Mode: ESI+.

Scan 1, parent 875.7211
main peaks | 283.2633 [C18H35O2+] 311.2943 [C20H39O2+]
other peaks | 284.2671 312.2975 313.2976
Annotation?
Tentative composition C50H99O11+. Estimated probability 0.80. RT 11.9 min.

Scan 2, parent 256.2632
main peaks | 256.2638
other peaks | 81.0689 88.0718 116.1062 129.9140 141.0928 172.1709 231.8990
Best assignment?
Ion C16H34NO+, likely [M+H]+ of C16H33NO; structure open. RT 12.1 min.

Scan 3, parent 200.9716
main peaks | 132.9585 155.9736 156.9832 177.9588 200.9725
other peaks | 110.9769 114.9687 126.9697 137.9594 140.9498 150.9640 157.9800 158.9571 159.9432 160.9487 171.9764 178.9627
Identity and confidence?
Reads as inorganic or metal-containing ion. Estimated probability 0.80. RT 12.3 min.

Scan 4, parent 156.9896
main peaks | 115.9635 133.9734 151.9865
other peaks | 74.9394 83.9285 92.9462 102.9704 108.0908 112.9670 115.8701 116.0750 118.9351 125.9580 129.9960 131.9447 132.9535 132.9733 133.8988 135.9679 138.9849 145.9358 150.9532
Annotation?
Tentative composition C2H6O6P+. Much of the strong signal is not assigned to this ion. RT 12.7 min.

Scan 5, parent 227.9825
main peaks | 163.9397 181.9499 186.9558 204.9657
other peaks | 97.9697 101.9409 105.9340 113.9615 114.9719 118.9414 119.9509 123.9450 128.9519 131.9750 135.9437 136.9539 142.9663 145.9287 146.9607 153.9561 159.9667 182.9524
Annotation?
Reads as inorganic or metal-containing ion. Estimated probability 0.80. RT 13.0 min.

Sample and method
Organism or sample type: Homo sapiens
Acquired on: maXis
Study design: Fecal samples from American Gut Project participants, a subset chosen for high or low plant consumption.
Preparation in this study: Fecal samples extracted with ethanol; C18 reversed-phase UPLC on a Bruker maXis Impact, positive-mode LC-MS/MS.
This injection: method: C18 RP-UPLC, Bruker maXis Impact, positive mode; extract: ethanol; material: feces
Study: AGP high/low plant consumption subset
MassIVE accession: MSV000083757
